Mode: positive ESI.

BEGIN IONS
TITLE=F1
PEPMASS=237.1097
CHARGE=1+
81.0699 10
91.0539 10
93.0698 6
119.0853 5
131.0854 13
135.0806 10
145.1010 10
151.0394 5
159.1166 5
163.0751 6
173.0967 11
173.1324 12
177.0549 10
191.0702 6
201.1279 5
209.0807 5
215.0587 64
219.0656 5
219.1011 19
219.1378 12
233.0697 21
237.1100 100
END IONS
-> The ion is C11H18NaO4+. Another ion of the same compound would help confirm this. RT = 2.8 min

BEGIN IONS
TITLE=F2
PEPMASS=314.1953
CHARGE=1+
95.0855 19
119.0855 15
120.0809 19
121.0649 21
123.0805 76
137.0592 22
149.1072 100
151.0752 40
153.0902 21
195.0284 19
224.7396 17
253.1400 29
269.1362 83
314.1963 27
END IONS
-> Small ions: 149.1072 C9H13N2+, 123.0805 C8H11O+, 121.0649 C8H9O+, 120.0809 C8H10N+, 119.0855 C9H11+, 95.0855 C7H11+. Possible markers: 120.0809 (phenylalanine immonium). RT = 2.9 min

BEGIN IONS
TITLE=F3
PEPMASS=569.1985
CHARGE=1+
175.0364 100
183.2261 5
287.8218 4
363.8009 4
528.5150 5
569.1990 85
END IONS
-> Formula candidates: C23H38O14P+ 0.17. RT = 2.7 min

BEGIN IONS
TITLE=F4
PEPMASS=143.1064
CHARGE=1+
55.0547 50 C4H7+ (C4H8O2 lost)
69.0338 11 C4H5O+ (C4H10O lost)
69.0701 7 C5H9+ (C3H6O2 lost)
79.0180 4
79.0545 7 C6H7+ (C2H8O2 lost)
81.0700 9 C6H9+ (C2H6O2 lost)
83.0493 9 C5H7O+ (C3H8O lost)
83.0856 44 C6H11+ (C2H4O2 lost)
84.9597 100
97.0284 8
97.0649 4 C6H9O+ (C2H6O lost)
97.1012 58 C7H13+ (CH2O2 lost)
102.9705 17
107.0854 11 C8H11+ (2 H2O lost)
120.0236 28
125.0232 25
125.0963 24 C8H13O+ (H2O lost)
128.0619 15
143.1068 10 C8H15O2+ precursor
END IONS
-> Ion C8H15O2+, likely [M+H]+ of C8H14O2; structure open. RT = 2.8 min.
Possible structures for C8H14O2 [M+H]+ (probability): CCCC1CCCC(=O)O1 22%; gamma-Octanolactone, CCCCC1CCC(=O)O1 8%; 4,7-dimethyloxepan-2-one, CC1CCC(C)OC(=O)C1 3%; none of these 67%

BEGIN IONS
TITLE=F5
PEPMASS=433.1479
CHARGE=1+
107.0491 10 C7H7O+
155.0703 5 C8H11O3+
161.0594 10 C10H9O2+
167.0703 21 C9H11O3+
181.0494 100 C9H9O4+
193.0860 14 C11H13O3+
221.0809 49 C12H13O4+
249.0754 16 C13H13O5+ (C9H12O4 lost)
403.1385 34 C21H23O8+ (CH2O lost)
404.1418 5
END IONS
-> Ion C22H25O9+, likely [M+H]+ of C22H24O9; structure open. RT = 2.8 min.
Possible structures for C22H24O9 [M+H]+ (probability): C=C(C(=O)c1cc(OC)c(O)c(OC)c1)C(CO)C(=O)c1cc(OC)c(O)c(OC)c1 18%; COc1cc(C2OC(=O)C3C(c4cc(OC)c(O)c(OC)c4)OCC23)cc(OC)c1O (in silico) 9%; none of these 73%

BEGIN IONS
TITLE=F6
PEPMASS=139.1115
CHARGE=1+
55.0547 10 C4H7+ (C5H8O lost)
56.9652 49
67.0546 10 C5H7+ (C4H8O lost)
69.0702 12 C5H9+ (C4H6O lost)
71.0494 25 C4H7O+ (C5H8 lost)
72.9373 17
74.0966 82
79.0544 21 C6H7+ (C3H8O lost)
81.0700 15 C6H9+ (C3H6O lost)
83.0491 15 C5H7O+ (C4H8 lost)
93.0699 53 C7H9+ (C2H6O lost)
95.0856 30 C7H11+ (C2H4O lost)
97.0648 44 C6H9O+ (C3H6 lost)
107.0491 12
111.0804 12 C7H11O+ (C2H4 lost)
113.9636 12
116.9659 27
116.9721 21
121.0648 15
121.1010 49 C9H13+ (H2O lost)
125.0233 28
139.1116 100 C9H15O+ precursor
END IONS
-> The ion is C9H15O+. RT = 2.7 min.
Possible structures (probability): Trans,cis-2,6-Nonadienal, CCC=CCCC=CC=O as [M+H]+ 5%; 4-Hydroxynonenal, CCCCCC(O)C=CC=O as [M+H-H2O]+ 5%; 2-prop-2-enylcyclohexan-1-one, C=CCC1CCCCC1=O as [M+H]+ 3%; none of these 87%

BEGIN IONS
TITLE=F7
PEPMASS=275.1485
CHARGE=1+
57.0339 8 C3H5O+
67.0545 27 C5H7+
69.0339 13 C4H5O+
95.0855 4 C7H11+ (C6H12O6 lost)
103.0543 4 C8H7+ (C5H16O6 lost)
109.1011 57 C8H13+ (C5H10O6 lost)
119.0856 11 C9H11+ (C4H12O6 lost)
127.0387 10 C6H7O3+ (C7H16O3 lost)
131.0490 100 C9H7O+ (C4H16O5 lost)
137.0961 7 C9H13O+ (C4H10O5 lost)
155.1068 25 C9H15O2+ (C4H8O4 lost)
173.1170 57 C9H17O3+ (C4H6O3 lost)
229.1218 4
275.1466 20 C13H23O6+ precursor
END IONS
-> Ion formula probably C13H23O6+. RT = 2.9 min

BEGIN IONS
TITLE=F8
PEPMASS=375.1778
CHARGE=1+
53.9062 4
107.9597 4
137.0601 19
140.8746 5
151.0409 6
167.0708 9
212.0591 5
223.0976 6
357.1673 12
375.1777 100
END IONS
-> Mass differences fit H2O to 357.1673. Small ions: 167.0708 C9H11O3+, 137.0601 C8H9O2+. RT = 2.8 min

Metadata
Mass spectrometer: Q Exactive
Preparation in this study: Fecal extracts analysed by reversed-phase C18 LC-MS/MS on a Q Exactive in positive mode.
Run details: run type: medium control
Study: ONR Primary - Rat - fecal
Repository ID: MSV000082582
